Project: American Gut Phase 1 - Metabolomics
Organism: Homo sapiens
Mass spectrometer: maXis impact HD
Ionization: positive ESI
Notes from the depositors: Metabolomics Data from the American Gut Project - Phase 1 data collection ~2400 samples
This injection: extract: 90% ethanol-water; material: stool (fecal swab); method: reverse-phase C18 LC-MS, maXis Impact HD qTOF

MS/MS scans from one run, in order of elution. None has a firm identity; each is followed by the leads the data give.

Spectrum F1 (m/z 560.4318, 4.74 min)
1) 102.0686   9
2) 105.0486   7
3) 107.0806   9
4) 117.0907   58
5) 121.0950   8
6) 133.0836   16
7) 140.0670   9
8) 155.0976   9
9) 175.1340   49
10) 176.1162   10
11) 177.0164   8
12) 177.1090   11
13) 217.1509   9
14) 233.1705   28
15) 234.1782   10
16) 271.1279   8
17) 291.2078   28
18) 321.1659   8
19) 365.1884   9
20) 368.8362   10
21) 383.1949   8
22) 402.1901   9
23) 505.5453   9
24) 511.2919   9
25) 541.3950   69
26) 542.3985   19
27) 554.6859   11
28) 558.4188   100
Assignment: Low-mass fragments fit 107.0806 C3H11N2O2+. No confident formula. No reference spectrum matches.

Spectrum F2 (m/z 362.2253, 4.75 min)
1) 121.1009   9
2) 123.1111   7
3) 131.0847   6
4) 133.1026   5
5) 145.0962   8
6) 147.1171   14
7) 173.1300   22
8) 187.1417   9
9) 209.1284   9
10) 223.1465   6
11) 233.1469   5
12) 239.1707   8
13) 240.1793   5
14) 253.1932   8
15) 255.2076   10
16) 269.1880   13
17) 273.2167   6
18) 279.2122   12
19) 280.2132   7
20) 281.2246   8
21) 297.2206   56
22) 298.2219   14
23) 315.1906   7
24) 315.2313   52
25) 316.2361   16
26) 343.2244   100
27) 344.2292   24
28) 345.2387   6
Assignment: Low-mass fragments fit 147.1171 C11H15+, 145.0962 C6H13N2O2+, 131.0847 C10H11+, 121.1009 C9H13+. No confident formula. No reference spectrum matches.

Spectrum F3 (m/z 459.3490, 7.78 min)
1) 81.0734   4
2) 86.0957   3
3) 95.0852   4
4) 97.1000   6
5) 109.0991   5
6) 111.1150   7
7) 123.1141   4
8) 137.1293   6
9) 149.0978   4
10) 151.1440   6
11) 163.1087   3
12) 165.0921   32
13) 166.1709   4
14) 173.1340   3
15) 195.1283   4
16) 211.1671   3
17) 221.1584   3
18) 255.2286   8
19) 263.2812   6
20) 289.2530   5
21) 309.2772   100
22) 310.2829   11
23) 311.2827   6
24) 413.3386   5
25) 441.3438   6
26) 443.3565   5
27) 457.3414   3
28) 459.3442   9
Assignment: Composition C29H47O4+; not identified further. This scan alone may not settle the call. (p = 0.95)

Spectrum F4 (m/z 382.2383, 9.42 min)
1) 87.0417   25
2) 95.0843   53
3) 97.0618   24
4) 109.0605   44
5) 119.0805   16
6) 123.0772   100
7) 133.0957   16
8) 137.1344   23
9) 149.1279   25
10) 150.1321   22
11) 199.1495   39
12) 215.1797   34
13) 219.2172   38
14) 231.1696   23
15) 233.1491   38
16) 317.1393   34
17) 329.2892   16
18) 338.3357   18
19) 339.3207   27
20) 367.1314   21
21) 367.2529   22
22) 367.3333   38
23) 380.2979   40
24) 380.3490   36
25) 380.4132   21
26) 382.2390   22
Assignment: Best ion formula, uncertain: C24H32NO3+. This scan alone may not settle the call. Much of the strong signal is not assigned to this ion.

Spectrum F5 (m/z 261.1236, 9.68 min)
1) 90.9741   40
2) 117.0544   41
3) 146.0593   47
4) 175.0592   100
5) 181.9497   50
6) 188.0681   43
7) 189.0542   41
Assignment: Best ion formula, uncertain: C14H17N2O3+. This scan alone may not settle the call.
